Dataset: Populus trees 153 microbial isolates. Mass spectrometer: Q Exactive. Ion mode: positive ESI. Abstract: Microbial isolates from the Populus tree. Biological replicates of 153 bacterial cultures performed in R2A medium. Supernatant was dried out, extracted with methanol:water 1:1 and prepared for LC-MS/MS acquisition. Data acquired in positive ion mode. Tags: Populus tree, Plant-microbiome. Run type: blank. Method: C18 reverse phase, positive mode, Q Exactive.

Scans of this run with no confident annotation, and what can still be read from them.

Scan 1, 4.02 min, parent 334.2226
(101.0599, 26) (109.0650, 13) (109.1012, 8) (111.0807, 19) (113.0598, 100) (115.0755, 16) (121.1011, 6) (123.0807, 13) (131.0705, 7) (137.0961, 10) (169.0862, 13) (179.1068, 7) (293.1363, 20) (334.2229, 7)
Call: Likely formula C16H28O6 ([M+NH4]+, ion C16H32NO6+). Estimated probability 0.86.
Peak assignments: m/z 334.2229 C16H32NO6+ (precursor); m/z 179.1068 C11H15O2+; m/z 169.0862 C9H13O3+; m/z 137.0961 C9H13O+; m/z 131.0705 C6H11O3+; m/z 115.0755 C6H11O2+; m/z 113.0598 C6H9O2+; m/z 111.0807 C7H11O+; m/z 109.1012 C8H13+; m/z 109.0650 C7H9O+; m/z 101.0599 C5H9O2+

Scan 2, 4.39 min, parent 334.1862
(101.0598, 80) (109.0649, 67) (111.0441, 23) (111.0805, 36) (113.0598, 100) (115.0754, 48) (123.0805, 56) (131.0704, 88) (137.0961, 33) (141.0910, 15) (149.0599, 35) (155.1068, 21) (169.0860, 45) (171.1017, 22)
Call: Likely formula C15H24O7 ([M+NH4]+, ion C15H28NO7+). Estimated probability 0.87.
Peak assignments: m/z 171.1017 C9H15O3+; m/z 169.0860 C9H13O3+; m/z 155.1068 C9H15O2+; m/z 149.0599 C9H9O2+; m/z 141.0910 C8H13O2+; m/z 137.0961 C9H13O+; m/z 131.0704 C6H11O3+; m/z 115.0754 C6H11O2+; m/z 113.0598 C6H9O2+; m/z 111.0805 C7H11O+; m/z 111.0441 C6H7O2+; m/z 109.0649 C7H9O+; m/z 101.0598 C5H9O2+

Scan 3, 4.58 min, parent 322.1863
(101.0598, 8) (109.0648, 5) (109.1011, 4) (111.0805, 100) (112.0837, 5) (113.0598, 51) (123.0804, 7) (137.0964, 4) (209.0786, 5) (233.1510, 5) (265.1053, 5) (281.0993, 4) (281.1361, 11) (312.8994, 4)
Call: Likely formula C14H24O7 ([M+NH4]+, ion C14H28NO7+). Estimated probability 0.89.
Peak assignments: m/z 137.0964 C9H13O+; m/z 113.0598 C6H9O2+; m/z 111.0805 C7H11O+; m/z 109.1011 C8H13+; m/z 109.0648 C7H9O+; m/z 101.0598 C5H9O2+

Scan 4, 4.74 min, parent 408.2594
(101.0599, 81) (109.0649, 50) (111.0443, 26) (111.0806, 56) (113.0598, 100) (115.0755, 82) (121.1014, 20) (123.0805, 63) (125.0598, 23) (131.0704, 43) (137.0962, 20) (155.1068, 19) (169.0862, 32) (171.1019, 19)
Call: Likely formula C19H34O8 ([M+NH4]+, ion C19H38NO8+). Estimated probability 0.77.
Peak assignments: m/z 171.1019 C9H15O3+; m/z 169.0862 C9H13O3+; m/z 155.1068 C9H15O2+; m/z 137.0962 C9H13O+; m/z 131.0704 C6H11O3+; m/z 125.0598 C7H9O2+; m/z 115.0755 C6H11O2+; m/z 113.0598 C6H9O2+; m/z 111.0806 C7H11O+; m/z 111.0443 C6H7O2+; m/z 109.0649 C7H9O+; m/z 101.0599 C5H9O2+

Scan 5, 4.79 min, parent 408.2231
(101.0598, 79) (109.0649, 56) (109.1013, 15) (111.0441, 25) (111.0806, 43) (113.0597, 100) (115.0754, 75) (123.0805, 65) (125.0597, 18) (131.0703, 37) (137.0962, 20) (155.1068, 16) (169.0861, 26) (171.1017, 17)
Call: Likely formula C18H30O9 ([M+NH4]+, ion C18H34NO9+). Estimated probability 0.76.
Peak assignments: m/z 171.1017 C9H15O3+; m/z 169.0861 C9H13O3+; m/z 155.1068 C9H15O2+; m/z 137.0962 C9H13O+; m/z 131.0703 C6H11O3+; m/z 125.0597 C7H9O2+; m/z 115.0754 C6H11O2+; m/z 113.0597 C6H9O2+; m/z 111.0806 C7H11O+; m/z 111.0441 C6H7O2+; m/z 109.1013 C8H13+; m/z 109.0649 C7H9O+; m/z 101.0598 C5H9O2+

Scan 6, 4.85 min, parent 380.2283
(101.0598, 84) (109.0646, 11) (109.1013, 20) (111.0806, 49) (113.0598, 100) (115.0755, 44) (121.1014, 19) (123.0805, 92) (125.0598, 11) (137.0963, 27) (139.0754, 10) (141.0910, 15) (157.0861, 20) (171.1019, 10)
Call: Likely formula C17H30O8 ([M+NH4]+, ion C17H34NO8+). Estimated probability 0.84.
Peak assignments: m/z 171.1019 C9H15O3+; m/z 157.0861 C8H13O3+; m/z 141.0910 C8H13O2+; m/z 139.0754 C8H11O2+; m/z 137.0963 C9H13O+; m/z 125.0598 C7H9O2+; m/z 115.0755 C6H11O2+; m/z 113.0598 C6H9O2+; m/z 111.0806 C7H11O+; m/z 109.1013 C8H13+; m/z 109.0646 C7H9O+; m/z 101.0598 C5H9O2+

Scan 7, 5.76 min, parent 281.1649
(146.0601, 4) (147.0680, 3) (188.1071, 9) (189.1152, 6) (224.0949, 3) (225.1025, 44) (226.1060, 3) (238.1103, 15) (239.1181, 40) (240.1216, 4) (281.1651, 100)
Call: Best ion formula, uncertain: C18H21N2O+. Estimated probability 0.73.
Peak assignments: m/z 281.1651 C18H21N2O+ (precursor); m/z 239.1181 C15H15N2O+ (C3H6 lost); m/z 238.1103 C15H14N2O+•; m/z 225.1025 C14H13N2O+ (C4H8 lost); m/z 189.1152 C12H15NO+•; m/z 188.1071 C12H14NO+ (C6H7N lost); m/z 146.0601 C9H8NO+

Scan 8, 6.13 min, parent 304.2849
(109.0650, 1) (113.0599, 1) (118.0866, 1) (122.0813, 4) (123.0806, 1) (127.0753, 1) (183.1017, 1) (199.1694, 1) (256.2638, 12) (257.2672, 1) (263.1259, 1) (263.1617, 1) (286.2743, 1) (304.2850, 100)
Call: Tentatively N,N-bis(2-hydroxyethyl)tridecan-1-amine oxide, CCCCCCCCCCCCC[N+]([O-])(CCO)CCO or a related isomer (C17H37NO3, [M+H]+). Class: Organonitrogen compounds. Estimated probability 0.65.
Peak assignments: m/z 304.2850 C17H38NO3+ (precursor); m/z 286.2743 C17H36NO2+ (H2O lost); m/z 256.2638 C16H34NO+ (CH4O2 lost); m/z 127.0753 C7H11O2+; m/z 122.0813 C4H12NO3+; m/z 118.0866 C5H12NO2+; m/z 113.0599 C6H9O2+; m/z 109.0650 C7H9O+
Possible structures for C17H37NO3 [M+H]+ (probability): N,N-bis(2-hydroxyethyl)tridecan-1-amine oxide, CCCCCCCCCCCCC[N+]([O-])(CCO)CCO (65%); something else (35%)

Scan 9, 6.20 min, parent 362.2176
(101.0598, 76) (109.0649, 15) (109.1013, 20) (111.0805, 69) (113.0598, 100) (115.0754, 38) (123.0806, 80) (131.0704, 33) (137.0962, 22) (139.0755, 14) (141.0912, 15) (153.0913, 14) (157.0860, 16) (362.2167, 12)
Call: Likely formula C17H28O7 ([M+NH4]+, ion C17H32NO7+). Estimated probability 0.75.
Peak assignments: m/z 362.2167 C17H32NO7+ (precursor); m/z 157.0860 C8H13O3+; m/z 153.0913 C9H13O2+; m/z 141.0912 C8H13O2+; m/z 139.0755 C8H11O2+; m/z 137.0962 C9H13O+; m/z 131.0704 C6H11O3+; m/z 115.0754 C6H11O2+; m/z 113.0598 C6H9O2+; m/z 111.0805 C7H11O+; m/z 109.1013 C8H13+; m/z 109.0649 C7H9O+; m/z 101.0598 C5H9O2+

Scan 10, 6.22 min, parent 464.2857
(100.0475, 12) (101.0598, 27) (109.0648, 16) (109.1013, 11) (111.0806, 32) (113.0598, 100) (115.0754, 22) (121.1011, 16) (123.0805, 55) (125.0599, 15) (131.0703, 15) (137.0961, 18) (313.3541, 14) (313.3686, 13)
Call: Likely formula C22H38O9 ([M+NH4]+, ion C22H42NO9+). Estimated probability 0.87.
Peak assignments: m/z 137.0961 C9H13O+; m/z 131.0703 C6H11O3+; m/z 125.0599 C7H9O2+; m/z 115.0754 C6H11O2+; m/z 113.0598 C6H9O2+; m/z 111.0806 C7H11O+; m/z 109.1013 C8H13+; m/z 109.0648 C7H9O+; m/z 101.0598 C5H9O2+

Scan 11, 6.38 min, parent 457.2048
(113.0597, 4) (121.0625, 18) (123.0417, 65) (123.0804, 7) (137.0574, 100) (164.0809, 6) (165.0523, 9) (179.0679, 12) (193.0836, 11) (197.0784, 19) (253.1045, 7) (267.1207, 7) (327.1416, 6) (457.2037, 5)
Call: Likely formula C20H34O10 ([M+Na]+, ion C20H34NaO10+). Estimated probability 0.82.
Peak assignments: m/z 457.2037 C20H34NaO10+ (precursor); m/z 327.1416 C14H24NaO7+; m/z 267.1207 C12H20NaO5+; m/z 253.1045 C11H18NaO5+; m/z 197.0784 C8H14NaO4+; m/z 193.0836 C9H14NaO3+; m/z 179.0679 C8H12NaO3+; m/z 165.0523 C7H10NaO3+; m/z 137.0574 C6H10NaO2+; m/z 121.0625 C6H10NaO+; m/z 113.0597 C6H9O2+

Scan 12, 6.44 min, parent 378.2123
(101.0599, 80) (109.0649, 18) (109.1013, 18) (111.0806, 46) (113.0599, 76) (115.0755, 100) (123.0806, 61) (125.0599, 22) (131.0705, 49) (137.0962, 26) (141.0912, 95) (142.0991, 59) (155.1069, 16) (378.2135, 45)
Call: Best ion formula, uncertain: C17H32NO8+. Estimated probability 0.58.
Peak assignments: m/z 378.2135 C17H32NO8+ (precursor); m/z 155.1069 C9H15O2+; m/z 141.0912 C8H13O2+; m/z 137.0962 C9H13O+; m/z 131.0705 C6H11O3+; m/z 125.0599 C7H9O2+; m/z 115.0755 C6H11O2+; m/z 113.0599 C6H9O2+; m/z 111.0806 C7H11O+; m/z 109.1013 C8H13+; m/z 109.0649 C7H9O+; m/z 101.0599 C5H9O2+

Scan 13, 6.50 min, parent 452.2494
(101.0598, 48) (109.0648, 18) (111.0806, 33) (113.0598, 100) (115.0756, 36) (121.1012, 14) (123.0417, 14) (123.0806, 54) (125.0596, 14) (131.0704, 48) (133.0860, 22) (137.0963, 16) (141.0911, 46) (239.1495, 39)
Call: Best ion formula, uncertain: C20H38NO10+. Estimated probability 0.55.
Peak assignments: m/z 239.1495 C10H23O6+; m/z 141.0911 C8H13O2+; m/z 137.0963 C9H13O+; m/z 133.0860 C6H13O3+; m/z 131.0704 C6H11O3+; m/z 125.0596 C7H9O2+; m/z 115.0756 C6H11O2+; m/z 113.0598 C6H9O2+; m/z 111.0806 C7H11O+; m/z 109.0648 C7H9O+; m/z 101.0598 C5H9O2+

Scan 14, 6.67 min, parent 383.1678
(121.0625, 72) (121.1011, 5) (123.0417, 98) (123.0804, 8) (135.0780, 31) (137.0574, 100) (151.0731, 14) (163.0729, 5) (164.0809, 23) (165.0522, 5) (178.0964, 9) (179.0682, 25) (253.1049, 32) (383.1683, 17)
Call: Likely formula C17H28O8 ([M+Na]+, ion C17H28NaO8+). Estimated probability 0.77.
Peak assignments: m/z 383.1683 C17H28NaO8+ (precursor); m/z 253.1049 C11H18NaO5+; m/z 179.0682 C8H12NaO3+; m/z 165.0522 C7H10NaO3+; m/z 163.0729 C8H12NaO2+; m/z 151.0731 C7H12NaO2+; m/z 137.0574 C6H10NaO2+; m/z 135.0780 C7H12NaO+; m/z 121.0625 C6H10NaO+

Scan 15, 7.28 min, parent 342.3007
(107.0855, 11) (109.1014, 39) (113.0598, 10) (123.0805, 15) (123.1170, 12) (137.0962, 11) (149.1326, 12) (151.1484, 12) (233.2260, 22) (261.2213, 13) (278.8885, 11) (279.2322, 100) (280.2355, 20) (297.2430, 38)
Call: Likely formula C20H36O3 ([M+NH4]+, ion C20H40NO3+). Estimated probability 0.84.
Peak assignments: m/z 297.2430 C18H33O3+ (C2H7N lost); m/z 279.2322 C18H31O2+ (C2H9NO lost); m/z 261.2213 C18H29O+ (C2H11NO2 lost); m/z 233.2260 C17H29+; m/z 151.1484 C11H19+; m/z 149.1326 C11H17+; m/z 137.0962 C9H13O+; m/z 123.1170 C9H15+; m/z 113.0598 C6H9O2+; m/z 109.1014 C8H13+; m/z 107.0855 C8H11+

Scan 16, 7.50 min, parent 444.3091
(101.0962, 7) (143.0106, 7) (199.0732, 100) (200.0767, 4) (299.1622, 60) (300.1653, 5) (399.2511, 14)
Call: Likely formula C20H43O7P ([M+NH4]+, ion C20H47NO7P+). Estimated probability 0.83.
Peak assignments: m/z 399.2511 C18H40O7P+ (C2H7N lost); m/z 299.1622 C12H28O6P+; m/z 199.0732 C6H16O5P+; m/z 143.0106 C2H8O5P+; m/z 101.0962 C6H13O+
Possible structures for C20H43O7P [M+NH4]+ (probability): CCCCCCOCCOP(=O)(OCCOCCCC)OCCOCCCC (in silico) (10%); something else (90%)

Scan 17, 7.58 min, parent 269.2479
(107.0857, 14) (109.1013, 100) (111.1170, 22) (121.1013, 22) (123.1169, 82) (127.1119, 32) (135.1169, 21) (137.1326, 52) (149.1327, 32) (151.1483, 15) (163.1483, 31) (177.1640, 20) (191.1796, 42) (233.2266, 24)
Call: Likely formula C17H32O2 ([M+H]+, ion C17H33O2+). Estimated probability 0.83.
Peak assignments: m/z 233.2266 C17H29+ (2 H2O lost); m/z 191.1796 C14H23+ (C3H10O2 lost); m/z 151.1483 C11H19+; m/z 137.1326 C10H17+; m/z 135.1169 C10H15+; m/z 127.1119 C8H15O+; m/z 123.1169 C9H15+; m/z 111.1170 C8H15+; m/z 109.1013 C8H13+; m/z 107.0857 C8H11+

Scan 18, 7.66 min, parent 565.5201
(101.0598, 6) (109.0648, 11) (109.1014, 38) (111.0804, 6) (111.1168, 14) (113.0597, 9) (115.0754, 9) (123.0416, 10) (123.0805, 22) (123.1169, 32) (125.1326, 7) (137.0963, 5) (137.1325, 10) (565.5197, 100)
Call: Best ion formula, uncertain: C36H69O4+. A better scan would help confirm this. Estimated probability 0.76.
Peak assignments: m/z 565.5197 C36H69O4+ (precursor); m/z 137.1325 C10H17+; m/z 137.0963 C9H13O+; m/z 125.1326 C9H17+; m/z 123.1169 C9H15+; m/z 115.0754 C6H11O2+; m/z 113.0597 C6H9O2+; m/z 111.1168 C8H15+; m/z 111.0804 C7H11O+; m/z 109.1014 C8H13+; m/z 109.0648 C7H9O+; m/z 101.0598 C5H9O2+

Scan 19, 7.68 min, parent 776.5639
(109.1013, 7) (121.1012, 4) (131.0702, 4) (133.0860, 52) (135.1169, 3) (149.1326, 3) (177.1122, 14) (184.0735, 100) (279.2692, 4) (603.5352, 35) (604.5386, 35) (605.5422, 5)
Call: Low-mass fragments fit 133.0860 C6H13O3+, 109.1013 C8H13+. Commonly read as 133.0860 (polyethylene glycol unit), though other structures fit.

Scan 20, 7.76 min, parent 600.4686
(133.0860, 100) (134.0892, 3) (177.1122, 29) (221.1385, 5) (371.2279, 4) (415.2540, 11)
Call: Likely Polidocanol, CCCCCCCCCCCCOCCOCCOCCOCCOCCOCCOCCOCCOCCO or a close isomer (C30H62O10, [M+NH4]+). Estimated probability 0.76.
Peak assignments: m/z 415.2540 C18H39O10+; m/z 221.1385 C10H21O5+; m/z 177.1122 C8H17O4+; m/z 133.0860 C6H13O3+
Possible structures for C30H62O10 [M+NH4]+ (probability): Polidocanol, CCCCCCCCCCCCOCCOCCOCCOCCOCCOCCOCCOCCOCCO (76%); something else (24%)

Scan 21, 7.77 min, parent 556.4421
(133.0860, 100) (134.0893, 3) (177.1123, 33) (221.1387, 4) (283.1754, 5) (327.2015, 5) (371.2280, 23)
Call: Tentatively Octaethylene glycol monododecyl ether, CCCCCCCCCCCCOCCOCCOCCOCCOCCOCCOCCOCCO or a related isomer (C28H58O9, [M+NH4]+). Estimated probability 0.68.
Peak assignments: m/z 371.2280 C16H35O9+; m/z 327.2015 C14H31O8+; m/z 283.1754 C12H27O7+; m/z 221.1387 C10H21O5+; m/z 177.1123 C8H17O4+; m/z 133.0860 C6H13O3+
Possible structures for C28H58O9 [M+NH4]+ (probability): Octaethylene glycol monododecyl ether, CCCCCCCCCCCCOCCOCCOCCOCCOCCOCCOCCOCCO (68%); something else (32%)

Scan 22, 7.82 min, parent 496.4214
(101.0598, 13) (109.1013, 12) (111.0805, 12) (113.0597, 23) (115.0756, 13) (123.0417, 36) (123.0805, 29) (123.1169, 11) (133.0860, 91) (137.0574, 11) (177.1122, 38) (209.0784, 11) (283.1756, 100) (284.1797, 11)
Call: Best ion formula, uncertain: C26H58NO7+. A better scan would help confirm this. Estimated probability 0.72.
Peak assignments: m/z 283.1756 C12H27O7+; m/z 123.1169 C9H15+; m/z 115.0756 C6H11O2+; m/z 113.0597 C6H9O2+; m/z 111.0805 C7H11O+; m/z 109.1013 C8H13+; m/z 101.0598 C5H9O2+
Possible structures for C26H54O7 [M+NH4]+ (probability): 3,6,9,12,15,18-Hexaoxadotriacontan-1-ol, CCCCCCCCCCCCCCOCCOCCOCCOCCOCCOCCO (24%); something else (76%)

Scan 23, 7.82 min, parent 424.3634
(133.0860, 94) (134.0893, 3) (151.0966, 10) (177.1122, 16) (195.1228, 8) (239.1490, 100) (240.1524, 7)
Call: Likely Laureth-5, CCCCCCCCCCCCOCCOCCOCCOCCOCCO or a close isomer (C22H46O6, [M+NH4]+). Estimated probability 0.79.
Peak assignments: m/z 239.1490 C10H23O6+; m/z 195.1228 C8H19O5+; m/z 151.0966 C6H15O4+
Possible structures for C22H46O6 [M+NH4]+ (probability): Laureth-5, CCCCCCCCCCCCOCCOCCOCCOCCOCCO (44%); CCCCCCCCCCC(C)OCCOCCOCCOCCOCCO (17%); CCCCCCCCCC(CC)OCCOCCOCCOCCOCCO (4%); CCCCCCCC(CCCC)OCCOCCOCCOCCOCCO (3%); something else (32%)

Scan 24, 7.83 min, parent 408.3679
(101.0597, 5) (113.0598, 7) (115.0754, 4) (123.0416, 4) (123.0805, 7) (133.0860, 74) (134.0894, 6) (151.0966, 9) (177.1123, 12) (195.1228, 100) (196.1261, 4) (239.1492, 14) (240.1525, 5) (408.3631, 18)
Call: Tentatively 2-[2-[2-(2-tetradecoxyethoxy)ethoxy]ethoxy]ethanol, CCCCCCCCCCCCCCOCCOCCOCCOCCO or a related isomer (C22H46O5, [M+NH4]+). Estimated probability 0.68.
Peak assignments: m/z 195.1228 C8H19O5+; m/z 151.0966 C6H15O4+; m/z 113.0598 C6H9O2+; m/z 101.0597 C5H9O2+
Possible structures for C22H46O5 [M+NH4]+ (probability): 2-[2-[2-(2-tetradecoxyethoxy)ethoxy]ethoxy]ethanol, CCCCCCCCCCCCCCOCCOCCOCCOCCO (68%); something else (32%)

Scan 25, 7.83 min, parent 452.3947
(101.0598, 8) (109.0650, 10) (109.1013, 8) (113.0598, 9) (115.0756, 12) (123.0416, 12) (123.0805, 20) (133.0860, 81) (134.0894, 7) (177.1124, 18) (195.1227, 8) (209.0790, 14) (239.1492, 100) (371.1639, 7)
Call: Likely formula C24H50O6 ([M+NH4]+, ion C24H54NO6+). Class: Organooxygen compounds. Estimated probability 0.72.
Peak assignments: m/z 239.1492 C10H23O6+; m/z 195.1227 C8H19O5+; m/z 115.0756 C6H11O2+; m/z 113.0598 C6H9O2+; m/z 109.1013 C8H13+; m/z 109.0650 C7H9O+; m/z 101.0598 C5H9O2+
Possible structures for C24H50O6 [M+NH4]+ (probability): CCCCCCCCCCCCCCOCCOCCOCCOCCOCCO (30%); CCCCCCCCCCCCC(C)OCCOCCOCCOCCOCCO (in silico) (5%); something else (65%)

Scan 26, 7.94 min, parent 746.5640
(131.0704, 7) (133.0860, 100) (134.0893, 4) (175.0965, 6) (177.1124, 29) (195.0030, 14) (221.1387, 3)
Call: Tentatively CCCCCCCCCCCCCOCCOCCOCCOCCOCCOCCOCCOCCOCCOCCOCCOCCO or a related isomer (C37H76O13, [M+NH4]+). Estimated probability 0.51.
Peak assignments: m/z 177.1124 C8H17O4+; m/z 175.0965 C8H15O4+; m/z 133.0860 C6H13O3+; m/z 131.0704 C6H11O3+
Possible structures for C37H76O13 [M+NH4]+ (probability): CCCCCCCCCCCCCOCCOCCOCCOCCOCCOCCOCCOCCOCCOCCOCCOCCO (35%); CC(C)CCCCCCCCCCOCCOCCOCCOCCOCCOCCOCCOCCOCCOCCOCCOCCO (6%); something else (59%)

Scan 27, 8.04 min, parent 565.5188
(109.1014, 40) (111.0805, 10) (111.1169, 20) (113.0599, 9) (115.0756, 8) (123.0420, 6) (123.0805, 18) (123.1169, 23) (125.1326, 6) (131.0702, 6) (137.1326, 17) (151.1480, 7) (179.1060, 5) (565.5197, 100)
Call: Candidate ion formulas, none certain: C36H69O4+ (score 0.85, explains 92%). Under C36H69O4+: main product ions: 179.1060 C11H15O2+, 151.1480 C11H19+, 137.1326 C10H17+, 131.0702 C6H11O3+, 125.1326 C9H17+, 123.1169 C9H15+, 115.0756 C6H11O2+, 113.0599 C6H9O2+, 111.1169 C8H15+, 111.0805 C7H11O+, 109.1014 C8H13+.

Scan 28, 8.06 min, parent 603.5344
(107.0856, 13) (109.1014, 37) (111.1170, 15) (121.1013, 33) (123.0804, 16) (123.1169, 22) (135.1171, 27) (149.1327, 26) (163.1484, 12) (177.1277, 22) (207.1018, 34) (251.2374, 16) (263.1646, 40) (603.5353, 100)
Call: Best ion formula, uncertain: C39H71O4+.
Peak assignments: m/z 603.5353 C39H71O4+ (precursor); m/z 263.1646 C16H23O3+; m/z 251.2374 C17H31O+; m/z 207.1018 C12H15O3+; m/z 177.1277 C12H17O+; m/z 163.1484 C12H19+; m/z 149.1327 C11H17+; m/z 135.1171 C10H15+; m/z 123.1169 C9H15+; m/z 111.1170 C8H15+; m/z 109.1014 C8H13+; m/z 107.0856 C8H11+

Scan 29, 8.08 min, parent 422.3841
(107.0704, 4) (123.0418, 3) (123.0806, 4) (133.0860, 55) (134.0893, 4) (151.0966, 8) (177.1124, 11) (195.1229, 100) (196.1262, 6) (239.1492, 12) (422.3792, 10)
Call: Likely formula C23H48O5 ([M+NH4]+, ion C23H52NO5+). Estimated probability 0.85.
Peak assignments: m/z 195.1229 C8H19O5+; m/z 151.0966 C6H15O4+; m/z 107.0704 C4H11O3+
Possible structures for C23H48O5 [M+NH4]+ (probability): 2-[2-[2-(2-pentadecoxyethoxy)ethoxy]ethoxy]ethanol, CCCCCCCCCCCCCCCOCCOCCOCCOCCO (48%); something else (52%)
